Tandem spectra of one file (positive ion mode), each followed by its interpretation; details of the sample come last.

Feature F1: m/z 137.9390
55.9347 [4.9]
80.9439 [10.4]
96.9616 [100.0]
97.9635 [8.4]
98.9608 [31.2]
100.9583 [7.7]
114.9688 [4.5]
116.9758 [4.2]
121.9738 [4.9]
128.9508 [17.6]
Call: Likely inorganic or metal-containing ion. Confidence 0.80. tR 0.0 min.

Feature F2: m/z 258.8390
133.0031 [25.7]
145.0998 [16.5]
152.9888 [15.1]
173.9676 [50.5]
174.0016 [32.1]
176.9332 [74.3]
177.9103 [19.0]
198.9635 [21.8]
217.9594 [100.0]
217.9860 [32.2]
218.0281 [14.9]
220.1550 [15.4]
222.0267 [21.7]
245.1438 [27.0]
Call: Likely inorganic or metal-containing ion. Confidence 0.65. tR 0.0 min.

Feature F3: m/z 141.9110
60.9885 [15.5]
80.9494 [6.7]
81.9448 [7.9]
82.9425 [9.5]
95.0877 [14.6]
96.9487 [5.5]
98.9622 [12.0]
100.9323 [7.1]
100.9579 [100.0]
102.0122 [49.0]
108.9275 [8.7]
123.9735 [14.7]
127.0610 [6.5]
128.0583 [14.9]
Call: Likely inorganic or metal-containing ion. Confidence 0.65. tR 0.0 min.

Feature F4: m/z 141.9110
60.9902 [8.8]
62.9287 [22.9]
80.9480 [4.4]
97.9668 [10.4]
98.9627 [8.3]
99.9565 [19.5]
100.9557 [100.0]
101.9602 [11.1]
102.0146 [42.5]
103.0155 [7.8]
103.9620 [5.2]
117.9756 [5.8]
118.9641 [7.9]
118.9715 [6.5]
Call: Likely inorganic or metal-containing ion. Confidence 0.80. tR 0.1 min.

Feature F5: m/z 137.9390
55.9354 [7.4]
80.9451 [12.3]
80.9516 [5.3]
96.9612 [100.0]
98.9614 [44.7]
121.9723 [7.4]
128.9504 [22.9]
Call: Likely inorganic or metal-containing ion. Confidence 0.80. tR 0.1 min.

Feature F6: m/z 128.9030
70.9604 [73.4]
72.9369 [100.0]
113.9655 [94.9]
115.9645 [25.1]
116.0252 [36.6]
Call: Likely inorganic or metal-containing ion. Confidence 0.65. tR 0.1 min.

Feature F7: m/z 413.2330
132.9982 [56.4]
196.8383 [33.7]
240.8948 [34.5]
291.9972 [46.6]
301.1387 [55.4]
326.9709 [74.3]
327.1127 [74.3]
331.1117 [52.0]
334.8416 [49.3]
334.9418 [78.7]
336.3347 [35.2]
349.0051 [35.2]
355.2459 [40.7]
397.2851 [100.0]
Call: Ion formula probably C25H33O5+. tR 0.1 min.

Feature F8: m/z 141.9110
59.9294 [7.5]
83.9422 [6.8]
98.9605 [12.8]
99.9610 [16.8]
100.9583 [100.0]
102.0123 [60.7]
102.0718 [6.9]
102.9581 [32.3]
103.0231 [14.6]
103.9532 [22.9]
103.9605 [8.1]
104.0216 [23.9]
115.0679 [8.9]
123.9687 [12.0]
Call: Likely inorganic or metal-containing ion. Confidence 0.80. tR 0.1 min.

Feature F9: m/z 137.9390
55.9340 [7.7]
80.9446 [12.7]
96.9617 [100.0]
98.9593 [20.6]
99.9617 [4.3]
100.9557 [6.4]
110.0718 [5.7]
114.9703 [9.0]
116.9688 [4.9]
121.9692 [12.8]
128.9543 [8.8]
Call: Likely inorganic or metal-containing ion. Confidence 0.80. tR 0.1 min.

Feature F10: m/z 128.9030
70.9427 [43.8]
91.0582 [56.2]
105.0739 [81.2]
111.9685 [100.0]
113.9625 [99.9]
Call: Likely inorganic or metal-containing ion. Confidence 0.65. tR 0.1 min.

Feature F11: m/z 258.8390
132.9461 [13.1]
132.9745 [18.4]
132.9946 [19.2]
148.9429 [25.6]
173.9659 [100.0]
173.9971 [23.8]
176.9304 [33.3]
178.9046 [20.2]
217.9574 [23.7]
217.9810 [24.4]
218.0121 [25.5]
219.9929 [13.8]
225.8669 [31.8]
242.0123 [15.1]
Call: Likely inorganic or metal-containing ion. Confidence 0.65. tR 0.1 min.

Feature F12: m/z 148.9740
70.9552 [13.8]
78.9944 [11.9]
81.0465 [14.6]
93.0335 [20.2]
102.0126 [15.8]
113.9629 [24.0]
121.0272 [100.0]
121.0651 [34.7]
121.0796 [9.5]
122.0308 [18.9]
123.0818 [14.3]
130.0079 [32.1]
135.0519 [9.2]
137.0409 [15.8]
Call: Formula: undetermined. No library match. tR 0.1 min.

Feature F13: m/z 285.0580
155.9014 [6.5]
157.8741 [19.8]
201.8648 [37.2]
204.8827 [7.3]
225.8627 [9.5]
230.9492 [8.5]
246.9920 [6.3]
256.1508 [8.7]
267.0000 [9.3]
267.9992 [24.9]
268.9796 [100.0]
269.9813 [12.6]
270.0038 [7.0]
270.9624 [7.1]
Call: Likely inorganic or metal-containing ion. Confidence 0.65. tR 0.1 min.

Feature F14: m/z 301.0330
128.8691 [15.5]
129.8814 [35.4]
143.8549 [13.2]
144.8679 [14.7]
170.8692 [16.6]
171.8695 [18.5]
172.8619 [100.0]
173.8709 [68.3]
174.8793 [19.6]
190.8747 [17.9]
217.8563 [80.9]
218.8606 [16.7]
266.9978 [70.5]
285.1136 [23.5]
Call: Likely inorganic or metal-containing ion. Confidence 0.65. tR 0.1 min.

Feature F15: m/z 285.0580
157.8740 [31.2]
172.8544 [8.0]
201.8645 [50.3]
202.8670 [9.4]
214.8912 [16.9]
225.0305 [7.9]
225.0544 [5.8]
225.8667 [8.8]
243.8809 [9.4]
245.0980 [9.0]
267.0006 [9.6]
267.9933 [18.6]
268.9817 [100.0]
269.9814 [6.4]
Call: Likely inorganic or metal-containing ion. Confidence 0.65. tR 0.1 min.

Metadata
Species: Lecanicillium psalliotae
Acquired on: Xevo TQ MS
Study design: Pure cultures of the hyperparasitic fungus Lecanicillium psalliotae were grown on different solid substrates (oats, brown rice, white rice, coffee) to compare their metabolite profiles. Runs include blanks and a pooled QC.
Medium: oats
Strain: H35
Data set: L psaliote H35 pure compared on three substrates
